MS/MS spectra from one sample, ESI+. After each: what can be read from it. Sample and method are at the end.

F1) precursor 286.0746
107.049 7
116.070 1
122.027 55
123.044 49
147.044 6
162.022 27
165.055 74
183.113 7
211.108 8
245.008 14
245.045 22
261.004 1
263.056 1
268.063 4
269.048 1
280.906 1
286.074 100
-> Tentatively O=C(O)C(CS)NC(Cc1ccc(O)cc1)C(=O)O or a related isomer (C12H15NO5S, [M+H]+). Class: Carboxylic acids and derivatives. Energy setting: 10.
Ranked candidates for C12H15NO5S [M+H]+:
  O=C(O)C(CS)NC(Cc1ccc(O)cc1)C(=O)O: 0.35
  NC(CSC(CC(=O)O)c1ccc(O)cc1)C(=O)O (in silico): 0.04
  not listed: 0.61

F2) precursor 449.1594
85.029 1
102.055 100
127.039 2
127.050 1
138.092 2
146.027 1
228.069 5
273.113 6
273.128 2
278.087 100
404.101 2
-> By mass alone: 102.055 C4H8NO2+. Formula candidates: C18H29N2O9S+ (score 0.76, explains 100%). Energy setting: 30.

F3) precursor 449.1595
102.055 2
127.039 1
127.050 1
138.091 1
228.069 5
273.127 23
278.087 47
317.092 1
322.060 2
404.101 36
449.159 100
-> Mass differences fit C2H7N to 404.101, C6H8O6 to 273.127. Formula candidates: C18H29N2O9S+ (score 0.79, explains 97%). Energy setting: 15.

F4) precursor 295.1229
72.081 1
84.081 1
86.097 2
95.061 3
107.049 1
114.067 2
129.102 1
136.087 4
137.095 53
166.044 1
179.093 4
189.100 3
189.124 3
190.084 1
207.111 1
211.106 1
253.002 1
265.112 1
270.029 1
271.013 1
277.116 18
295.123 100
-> By mass alone: 136.087 C7H10N3+, 95.061 C5H7N2+. Energy setting: 25.

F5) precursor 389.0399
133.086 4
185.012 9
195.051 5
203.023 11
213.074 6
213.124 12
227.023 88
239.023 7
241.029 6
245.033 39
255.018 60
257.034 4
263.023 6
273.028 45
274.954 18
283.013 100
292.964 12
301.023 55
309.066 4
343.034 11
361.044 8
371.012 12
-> Reads as metal adduct ion. A better scan would help confirm this. Energy setting: 20.

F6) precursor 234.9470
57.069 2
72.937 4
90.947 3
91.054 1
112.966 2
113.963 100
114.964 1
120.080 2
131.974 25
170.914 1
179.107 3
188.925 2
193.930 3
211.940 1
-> Reads as inorganic or metal-containing ion. Energy setting: 30.

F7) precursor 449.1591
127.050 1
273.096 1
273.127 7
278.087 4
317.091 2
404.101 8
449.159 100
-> Mass differences fit C2H7N to 404.101, C6H8O6 to 273.127. By mass alone: 127.050 C5H7N2O2+. Formula candidates: C18H29N2O9S+ (score 0.32, explains 93%). Energy setting: 10.

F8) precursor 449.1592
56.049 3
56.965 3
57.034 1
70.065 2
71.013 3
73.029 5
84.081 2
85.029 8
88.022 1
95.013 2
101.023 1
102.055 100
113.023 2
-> By mass alone: 102.055 C4H8NO2+, 85.029 C4H5O2+, 73.029 C3H5O2+. Formula candidates: C18H29N2O9S+ (score 0.71, explains 94%). Energy setting: 80.

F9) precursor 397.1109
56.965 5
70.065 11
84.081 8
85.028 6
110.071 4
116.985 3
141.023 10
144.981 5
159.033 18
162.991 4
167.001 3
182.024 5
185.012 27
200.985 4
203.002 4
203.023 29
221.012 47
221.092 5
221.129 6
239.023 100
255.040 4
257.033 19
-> By mass alone: 85.028 C4H5O2+, 84.081 C5H10N+, 70.065 C4H8N+. Energy setting: 50.

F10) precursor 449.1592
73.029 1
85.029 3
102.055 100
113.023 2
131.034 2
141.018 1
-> By mass alone: 102.055 C4H8NO2+. Formula candidates: C18H29N2O9S+ (score 0.79, explains 100%). Energy setting: 50.

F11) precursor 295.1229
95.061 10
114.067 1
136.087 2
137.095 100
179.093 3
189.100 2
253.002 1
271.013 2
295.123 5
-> By mass alone: 95.061 C5H7N2+. Formula candidates: C13H19N4O2S+ (score 0.58, explains 81%). The first would be C13H18N4O2S as [M+H]+. Energy setting: 40.

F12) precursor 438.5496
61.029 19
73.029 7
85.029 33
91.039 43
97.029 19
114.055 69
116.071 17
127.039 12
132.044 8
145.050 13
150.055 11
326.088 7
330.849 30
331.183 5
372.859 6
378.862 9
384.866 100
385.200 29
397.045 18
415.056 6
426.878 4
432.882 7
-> By mass alone: 114.055 C5H8NO2+, 91.039 C3H7O3+, 85.029 C4H5O2+. Energy setting: 15.

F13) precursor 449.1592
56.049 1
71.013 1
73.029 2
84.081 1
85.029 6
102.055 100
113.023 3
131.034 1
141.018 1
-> By mass alone: 102.055 C4H8NO2+, 85.029 C4H5O2+. Formula candidates: C18H29N2O9S+ (score 0.78, explains 100%). Energy setting: 60.

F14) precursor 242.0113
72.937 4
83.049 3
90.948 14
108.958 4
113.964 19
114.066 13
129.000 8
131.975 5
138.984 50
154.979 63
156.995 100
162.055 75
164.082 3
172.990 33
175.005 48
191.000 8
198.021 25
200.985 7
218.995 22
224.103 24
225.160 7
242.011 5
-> Likely iron adduct ion: FeC8H12NO4+. Energy setting: 30.

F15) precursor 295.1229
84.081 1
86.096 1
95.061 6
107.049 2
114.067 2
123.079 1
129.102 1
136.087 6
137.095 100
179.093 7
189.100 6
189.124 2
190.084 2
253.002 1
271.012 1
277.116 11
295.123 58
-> By mass alone: 136.087 C7H10N3+, 95.061 C5H7N2+. Formula candidates: C13H19N4O2S+ (score 0.53, explains 70%). The first would be C13H18N4O2S as [M+H]+. Energy setting: 30.

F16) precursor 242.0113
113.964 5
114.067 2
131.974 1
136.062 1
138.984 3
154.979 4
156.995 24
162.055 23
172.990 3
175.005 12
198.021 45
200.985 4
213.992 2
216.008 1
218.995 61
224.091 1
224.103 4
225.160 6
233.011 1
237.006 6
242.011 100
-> Likely iron adduct ion: FeC8H12NO4+. Energy setting: 15.

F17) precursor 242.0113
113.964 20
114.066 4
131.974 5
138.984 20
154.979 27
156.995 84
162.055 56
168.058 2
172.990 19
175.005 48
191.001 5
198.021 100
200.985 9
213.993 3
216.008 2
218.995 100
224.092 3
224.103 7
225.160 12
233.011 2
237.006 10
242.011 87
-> Likely iron adduct ion: FeC8H12NO4+. Energy setting: 20.

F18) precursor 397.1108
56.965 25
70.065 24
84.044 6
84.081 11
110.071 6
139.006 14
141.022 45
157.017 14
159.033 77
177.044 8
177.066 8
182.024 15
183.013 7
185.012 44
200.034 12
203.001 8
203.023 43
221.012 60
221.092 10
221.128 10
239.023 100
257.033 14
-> By mass alone: 110.071 C5H8N3+, 84.081 C5H10N+, 70.065 C4H8N+. Possible markers: 70.065 (proline immonium). Energy setting: 60.

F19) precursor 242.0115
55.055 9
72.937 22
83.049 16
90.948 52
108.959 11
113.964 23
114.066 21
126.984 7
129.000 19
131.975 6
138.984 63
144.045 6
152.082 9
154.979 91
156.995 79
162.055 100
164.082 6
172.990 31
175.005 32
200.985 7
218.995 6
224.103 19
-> Likely iron adduct ion: FeC8H12NO4+. Energy setting: 40.

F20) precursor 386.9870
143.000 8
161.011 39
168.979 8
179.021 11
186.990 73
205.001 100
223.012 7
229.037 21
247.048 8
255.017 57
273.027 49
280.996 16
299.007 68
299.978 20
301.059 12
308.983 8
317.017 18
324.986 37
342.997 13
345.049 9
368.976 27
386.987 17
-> Reads as metal adduct ion. A better scan would help confirm this. Energy setting: 10.

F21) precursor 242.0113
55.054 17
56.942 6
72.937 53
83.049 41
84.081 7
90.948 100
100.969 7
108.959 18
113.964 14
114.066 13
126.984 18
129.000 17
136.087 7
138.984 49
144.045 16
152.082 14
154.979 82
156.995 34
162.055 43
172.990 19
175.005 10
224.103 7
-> Likely iron adduct ion: FeC8H12NO4+. Energy setting: 50.

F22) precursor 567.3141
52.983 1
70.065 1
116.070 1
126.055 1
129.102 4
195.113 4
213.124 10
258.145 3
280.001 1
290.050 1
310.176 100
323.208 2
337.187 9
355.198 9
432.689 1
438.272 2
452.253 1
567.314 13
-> C26H43N6O8+; most likely C26H42N6O8 as [M+H]+. No structure assigned. A better scan would help confirm this. Energy setting: 25.
Ranked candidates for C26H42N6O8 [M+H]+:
  NCCCCC(NC(=O)C(N)CCC(=O)O)C(=O)N1CCCC1C(=O)N1CCCC1C(=O)N1CCCC1C(=O)O (in silico): 0.10
  not listed: 0.90

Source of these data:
Organism listed for the study: Homo sapiens
Dataset: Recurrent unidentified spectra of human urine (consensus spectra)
